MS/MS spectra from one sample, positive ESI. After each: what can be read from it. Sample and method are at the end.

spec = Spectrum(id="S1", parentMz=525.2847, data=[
    (110.095,0.5),
    (117.054,1.3,"C5H9O3+"),
    (120.080,0.5),
    (128.069,0.6),
    (133.086,1.3,"C6H13O3+"),
    (147.110,0.6),
    (151.035,0.6),
    (153.051,0.6),
    (174.091,1.0),
    (188.071,0.5),
    (192.099,2.2),
    (201.102,0.7),
    (213.122,0.5),
    (222.053,5.9),
    (223.056,1.2),
    (236.126,21.2),
    (237.130,2.5),
    (247.108,0.5),
    (258.133,1.8),
    (266.043,7.6),
    (267.048,1.8),
    (267.169,0.8),
    (269.088,0.8),
    (269.130,0.6),
    (273.160,0.6),
    (280.115,17.0),
    (281.119,2.8),
    (461.132,0.7),
    (479.144,0.5),
    (525.288,100.0,"precursor")
])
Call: Tentatively undecaethylene glycol, OCCOCCOCCOCCOCCOCCOCCOCCOCCOCCOCCO (C22H46O12, [M+Na]+). This ion alone may not settle the call. Observed at 4.8 min.

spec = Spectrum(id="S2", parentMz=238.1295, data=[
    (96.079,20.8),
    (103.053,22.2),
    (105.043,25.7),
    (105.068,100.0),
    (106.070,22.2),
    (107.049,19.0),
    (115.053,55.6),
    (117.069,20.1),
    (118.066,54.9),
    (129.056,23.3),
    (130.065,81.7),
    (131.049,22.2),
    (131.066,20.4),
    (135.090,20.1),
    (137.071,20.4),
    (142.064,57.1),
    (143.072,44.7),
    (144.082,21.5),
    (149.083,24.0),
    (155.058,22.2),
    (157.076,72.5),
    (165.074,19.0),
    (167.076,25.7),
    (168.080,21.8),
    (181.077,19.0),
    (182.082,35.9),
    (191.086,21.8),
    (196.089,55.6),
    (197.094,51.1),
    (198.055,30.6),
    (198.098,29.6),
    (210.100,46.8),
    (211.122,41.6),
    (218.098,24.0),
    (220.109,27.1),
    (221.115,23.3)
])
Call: Mass differences fit C2H4 to 210.100. Formula candidates: C15H16N3+ 0.12. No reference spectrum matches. Observed at 5.1 min.

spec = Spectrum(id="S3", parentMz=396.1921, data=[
    (103.020,4.1,"C4H7OS+"),
    (103.053,2.0),
    (120.080,100.0,"C8H10N+"),
    (121.083,8.8),
    (129.101,2.9),
    (130.086,37.0,"C6H12NO2+"),
    (147.112,38.1,"C6H15N2O2+"),
    (148.115,2.5),
    (155.118,2.1),
    (200.139,4.9,"C9H18N3O2+"),
    (222.094,26.2,"C12H16NOS+"),
    (223.098,2.6),
    (250.090,3.5),
    (396.196,3.8,"precursor")
])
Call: Likely formula C19H29N3O4S ([M+H]+, ion C19H30N3O4S+). Observed at 4.9 min.

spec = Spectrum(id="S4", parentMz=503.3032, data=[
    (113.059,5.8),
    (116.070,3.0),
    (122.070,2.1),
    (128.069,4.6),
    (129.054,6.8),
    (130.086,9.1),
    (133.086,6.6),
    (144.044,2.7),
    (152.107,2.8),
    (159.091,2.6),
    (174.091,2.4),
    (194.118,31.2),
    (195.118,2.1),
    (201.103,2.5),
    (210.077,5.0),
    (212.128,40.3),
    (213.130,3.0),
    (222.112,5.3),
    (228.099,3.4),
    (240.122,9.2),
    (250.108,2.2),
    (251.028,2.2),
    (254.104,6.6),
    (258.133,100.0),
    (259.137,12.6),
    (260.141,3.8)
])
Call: The ion is C22H47O12+. This scan alone may not settle the call. Some main peaks are unassigned, so the spectrum may be mixed. Observed at 4.9 min.

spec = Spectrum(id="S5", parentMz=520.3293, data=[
    (103.037,6.5,"C4H7O3+"),
    (110.058,7.5),
    (112.074,4.9),
    (116.069,6.1),
    (130.088,6.1),
    (133.085,11.0,"C6H13O3+"),
    (148.060,5.7),
    (166.087,5.1,"C9H12NO2+"),
    (177.111,6.7,"C8H17O4+"),
    (188.070,5.6,"C11H10NO2+"),
    (194.117,17.7,"C11H16NO2+"),
    (195.120,16.2,"C8H19O5+"),
    (198.054,13.1,"C12H8NO2+"),
    (201.099,7.4),
    (212.128,17.5,"C11H18NO3+"),
    (213.131,7.1),
    (222.053,36.9),
    (226.047,10.1),
    (236.126,92.6,"C13H18NO3+"),
    (237.129,10.6),
    (244.061,10.0),
    (255.047,5.3),
    (258.134,52.0,"C12H20NO5+"),
    (259.136,44.7),
    (260.141,13.0),
    (261.102,12.9),
    (262.109,5.4),
    (266.043,53.4),
    (267.046,13.5),
    (270.134,5.0,"C13H20NO5+"),
    (274.107,6.5),
    (279.114,7.8),
    (280.115,100.0,"C14H18NO5+"),
    (281.119,12.2),
    (282.118,6.3),
    (293.154,5.2)
])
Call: Tentative composition C22H50NO12+. This scan alone may not settle the call. Observed at 4.9 min.

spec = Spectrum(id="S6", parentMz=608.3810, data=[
    (129.101,3.6),
    (131.069,4.9,"C6H11O3+"),
    (133.085,100.0,"C6H13O3+"),
    (134.089,6.3),
    (159.077,5.8),
    (175.096,5.3,"C8H15O4+"),
    (177.112,35.3,"C8H17O4+"),
    (187.072,3.0),
    (187.144,3.8),
    (221.139,8.5,"C10H21O5+"),
    (265.164,4.9,"C12H25O6+"),
    (309.191,2.5),
    (353.215,2.3),
    (591.358,21.9,"C26H55O14+"),
    (592.363,5.7),
    (608.384,11.7,"precursor")
])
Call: Likely HO-PEG13-OH, OCCOCCOCCOCCOCCOCCOCCOCCOCCOCCOCCOCCOCCO (C26H54O14, [M+NH4]+). Class: Organooxygen compounds. Observed at 5.1 min.
Candidates for C26H54O14 [M+NH4]+, with the chance of each: HO-PEG13-OH, OCCOCCOCCOCCOCCOCCOCCOCCOCCOCCOCCOCCOCCO, p=0.89 | something else, p=0.11

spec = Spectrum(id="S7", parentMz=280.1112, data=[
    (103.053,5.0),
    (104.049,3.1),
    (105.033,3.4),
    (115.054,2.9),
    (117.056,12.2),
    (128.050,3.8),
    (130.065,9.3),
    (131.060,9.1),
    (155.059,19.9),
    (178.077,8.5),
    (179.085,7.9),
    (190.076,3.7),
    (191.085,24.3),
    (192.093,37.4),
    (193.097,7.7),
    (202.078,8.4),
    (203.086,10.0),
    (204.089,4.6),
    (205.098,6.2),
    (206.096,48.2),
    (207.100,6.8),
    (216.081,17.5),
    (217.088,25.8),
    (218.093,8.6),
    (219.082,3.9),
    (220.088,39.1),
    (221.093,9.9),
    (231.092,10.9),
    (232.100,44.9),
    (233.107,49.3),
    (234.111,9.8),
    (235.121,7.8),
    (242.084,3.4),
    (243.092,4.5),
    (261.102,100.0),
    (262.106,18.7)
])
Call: Tentative composition C12H19NNaO5+. This ion alone may not settle the call. Some main peaks are unassigned, so the spectrum may be mixed. Observed at 4.9 min.

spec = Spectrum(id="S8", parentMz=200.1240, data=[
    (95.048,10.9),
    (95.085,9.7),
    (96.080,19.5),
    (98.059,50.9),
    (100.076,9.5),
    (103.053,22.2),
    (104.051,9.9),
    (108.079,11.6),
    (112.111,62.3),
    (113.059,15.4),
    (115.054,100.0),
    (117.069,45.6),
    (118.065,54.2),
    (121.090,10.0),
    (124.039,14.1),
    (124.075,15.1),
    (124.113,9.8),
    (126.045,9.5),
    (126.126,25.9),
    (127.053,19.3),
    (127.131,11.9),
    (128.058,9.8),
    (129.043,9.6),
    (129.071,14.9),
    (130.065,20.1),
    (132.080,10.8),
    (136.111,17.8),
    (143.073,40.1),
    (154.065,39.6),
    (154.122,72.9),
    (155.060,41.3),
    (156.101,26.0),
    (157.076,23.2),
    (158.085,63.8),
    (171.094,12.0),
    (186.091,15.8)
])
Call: By mass alone: 124.113 C8H14N+. Formula: undetermined. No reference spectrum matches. Observed at 5.0 min.

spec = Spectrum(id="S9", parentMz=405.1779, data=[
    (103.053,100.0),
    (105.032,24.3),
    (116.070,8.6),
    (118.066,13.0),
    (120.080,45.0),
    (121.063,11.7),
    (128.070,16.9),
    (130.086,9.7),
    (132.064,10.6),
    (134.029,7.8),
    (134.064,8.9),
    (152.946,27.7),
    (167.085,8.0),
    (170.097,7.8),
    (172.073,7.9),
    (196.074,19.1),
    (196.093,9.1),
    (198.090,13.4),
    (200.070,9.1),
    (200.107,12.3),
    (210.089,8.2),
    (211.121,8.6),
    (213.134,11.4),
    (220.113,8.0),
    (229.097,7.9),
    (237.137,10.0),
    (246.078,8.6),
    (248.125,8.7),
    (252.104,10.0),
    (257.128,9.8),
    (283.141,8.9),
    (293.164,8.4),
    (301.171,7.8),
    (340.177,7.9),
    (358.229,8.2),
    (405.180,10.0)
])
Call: By mass alone: 132.064 C5H10NO3+, 116.070 C5H10NO2+. Formula: undetermined. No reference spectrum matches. Observed at 5.1 min.

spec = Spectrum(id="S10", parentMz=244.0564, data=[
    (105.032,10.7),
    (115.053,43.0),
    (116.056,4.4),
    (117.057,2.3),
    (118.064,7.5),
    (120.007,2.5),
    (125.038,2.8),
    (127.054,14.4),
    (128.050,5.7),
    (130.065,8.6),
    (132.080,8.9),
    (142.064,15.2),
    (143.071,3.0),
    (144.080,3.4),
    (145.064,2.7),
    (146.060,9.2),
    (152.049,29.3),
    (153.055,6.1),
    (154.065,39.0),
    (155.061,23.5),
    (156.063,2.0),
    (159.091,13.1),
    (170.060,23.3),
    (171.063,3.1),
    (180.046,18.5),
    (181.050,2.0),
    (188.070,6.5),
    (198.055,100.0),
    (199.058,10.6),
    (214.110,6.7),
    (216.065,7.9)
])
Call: Formula candidates: C13H10NO4+ 0.43. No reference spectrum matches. Observed at 4.9 min.

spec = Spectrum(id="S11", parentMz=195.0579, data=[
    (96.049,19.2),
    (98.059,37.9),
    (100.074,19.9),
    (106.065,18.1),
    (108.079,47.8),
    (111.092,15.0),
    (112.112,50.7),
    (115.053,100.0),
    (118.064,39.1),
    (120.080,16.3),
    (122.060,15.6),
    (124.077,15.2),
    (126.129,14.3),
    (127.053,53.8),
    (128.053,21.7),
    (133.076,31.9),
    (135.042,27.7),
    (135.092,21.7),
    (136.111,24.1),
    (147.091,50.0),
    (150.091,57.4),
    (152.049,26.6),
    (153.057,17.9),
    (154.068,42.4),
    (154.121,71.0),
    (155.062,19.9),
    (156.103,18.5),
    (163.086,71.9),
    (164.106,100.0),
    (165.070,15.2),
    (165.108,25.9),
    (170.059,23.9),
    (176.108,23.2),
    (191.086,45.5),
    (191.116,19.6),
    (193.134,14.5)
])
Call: Formula: undetermined. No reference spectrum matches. Observed at 5.0 min.

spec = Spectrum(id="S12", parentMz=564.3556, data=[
    (102.052,34.6),
    (104.053,30.8),
    (110.097,42.8),
    (116.070,40.3),
    (120.079,100.0),
    (130.084,66.7),
    (133.087,62.3,"C6H13O3+"),
    (136.076,32.7),
    (147.113,37.1),
    (155.079,49.0),
    (177.110,40.3,"C8H17O4+"),
    (206.116,42.8,"C12H16NO2+"),
    (227.154,31.4),
    (228.104,50.3),
    (250.108,30.8,"C13H16NO4+"),
    (256.135,40.9,"C9H22NO7+"),
    (263.090,32.7,"C14H15O5+"),
    (265.159,36.5,"C19H21O+"),
    (273.161,61.0,"C21H21+"),
    (274.125,39.6,"C12H20NO6+"),
    (274.158,37.7,"C20H20N+"),
    (280.118,38.4,"C14H18NO5+"),
    (283.117,32.1,"C14H19O6+"),
    (288.125,35.2),
    (297.979,69.8),
    (300.122,39.6),
    (301.123,34.0),
    (302.080,42.8),
    (321.092,49.7),
    (323.994,35.2),
    (349.080,45.9),
    (394.208,31.4),
    (397.224,31.4),
    (492.262,74.9,"C19H42NO13+"),
    (501.161,31.4),
    (562.284,39.6)
])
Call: Tentative composition C24H54NO13+. This scan alone may not settle the call. Observed at 5.1 min.

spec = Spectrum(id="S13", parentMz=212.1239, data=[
    (96.043,83.3,"C5H6NO+"),
    (97.046,6.8),
    (98.059,9.3,"C5H8NO+"),
    (102.090,5.8,"C5H12NO+"),
    (103.054,25.6,"C8H7+"),
    (108.080,17.5,"C7H10N+"),
    (110.059,7.7,"C6H8NO+"),
    (115.054,34.4,"C9H7+"),
    (116.050,6.2,"C8H6N+"),
    (120.080,34.9,"C8H10N+"),
    (121.083,11.1),
    (128.064,7.7),
    (129.068,9.3,"C10H9+"),
    (130.064,12.5,"C9H8N+"),
    (135.091,7.7),
    (136.073,8.1,"C8H10NO+"),
    (137.071,6.0),
    (138.090,8.7,"C8H12NO+"),
    (140.105,14.5,"C8H14NO+"),
    (141.067,7.0),
    (142.065,9.6,"C10H8N+"),
    (143.084,5.8),
    (152.107,100.0,"C9H14NO+"),
    (153.111,9.0),
    (154.067,11.1),
    (155.072,10.8),
    (156.079,10.4),
    (166.085,7.4,"C9H12NO2+"),
    (168.081,9.7),
    (169.076,12.2),
    (170.086,9.4),
    (183.093,19.9),
    (185.107,22.6),
    (194.117,16.3,"C11H16NO2+"),
    (198.114,8.6),
    (212.127,6.8,"precursor")
])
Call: Tentative composition C11H18NO3+. Observed at 4.8 min.

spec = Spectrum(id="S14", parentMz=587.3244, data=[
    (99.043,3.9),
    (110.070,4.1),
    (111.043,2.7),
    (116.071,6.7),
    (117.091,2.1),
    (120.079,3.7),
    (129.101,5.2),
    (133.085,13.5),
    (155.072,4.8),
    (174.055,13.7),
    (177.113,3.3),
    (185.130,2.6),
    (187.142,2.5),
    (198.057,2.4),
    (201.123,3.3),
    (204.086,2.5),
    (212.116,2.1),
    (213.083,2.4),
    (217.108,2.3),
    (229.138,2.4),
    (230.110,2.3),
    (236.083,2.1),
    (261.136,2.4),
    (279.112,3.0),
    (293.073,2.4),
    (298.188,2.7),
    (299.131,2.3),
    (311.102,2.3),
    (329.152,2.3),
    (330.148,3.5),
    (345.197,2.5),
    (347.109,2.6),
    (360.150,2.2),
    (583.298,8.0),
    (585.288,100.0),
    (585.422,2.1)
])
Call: Tentative composition C26H51O14+. This scan alone may not settle the call. Some main peaks are unassigned, so the spectrum may be mixed. Observed at 5.0 min.

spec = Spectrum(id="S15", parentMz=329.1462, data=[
    (106.997,11.1),
    (136.074,7.5,"C8H10NO+"),
    (147.057,7.6),
    (149.107,9.6,"C9H13N2+"),
    (150.090,8.9,"C9H12NO+"),
    (151.087,9.3,"C8H11N2O+"),
    (156.081,9.1,"C11H10N+"),
    (165.102,88.0,"C9H13N2O+"),
    (166.106,12.2),
    (168.081,5.5,"C12H10N+"),
    (170.096,70.8,"C12H12N+"),
    (171.100,8.4),
    (182.097,10.6,"C13H12N+"),
    (195.061,6.6),
    (198.092,38.2,"C13H12NO+"),
    (210.080,10.0),
    (210.128,8.0,"C15H16N+"),
    (223.087,15.4,"C14H11N2O+"),
    (224.093,5.6),
    (235.123,17.9,"C16H15N2+"),
    (238.123,14.7,"C16H16NO+"),
    (239.153,6.8,"C16H19N2+"),
    (249.139,6.8,"C17H17N2+"),
    (250.122,5.6,"C17H16NO+"),
    (251.118,6.6,"C16H15N2O+"),
    (252.125,22.0),
    (253.128,5.0),
    (265.133,15.4,"C17H17N2O+"),
    (267.149,76.9,"C17H19N2O+"),
    (268.152,14.4),
    (283.145,28.0,"C17H19N2O2+"),
    (284.149,5.0),
    (293.129,7.5,"C18H17N2O2+"),
    (311.138,86.7,"C18H19N2O3+"),
    (312.142,15.4),
    (329.149,100.0,"precursor")
])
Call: Tentative composition C18H21N2O4+. This scan alone may not settle the call. Observed at 5.0 min.

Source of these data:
Species: Photorhabdus or Xenorhabdus
MS platform: impact
Study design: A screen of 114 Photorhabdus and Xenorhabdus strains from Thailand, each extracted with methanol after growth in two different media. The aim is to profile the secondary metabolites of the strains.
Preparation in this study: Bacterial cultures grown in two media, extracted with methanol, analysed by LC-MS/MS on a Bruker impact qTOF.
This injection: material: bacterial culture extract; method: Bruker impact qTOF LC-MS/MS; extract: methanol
Dataset: PhotoXeno Thai screen
Keywords: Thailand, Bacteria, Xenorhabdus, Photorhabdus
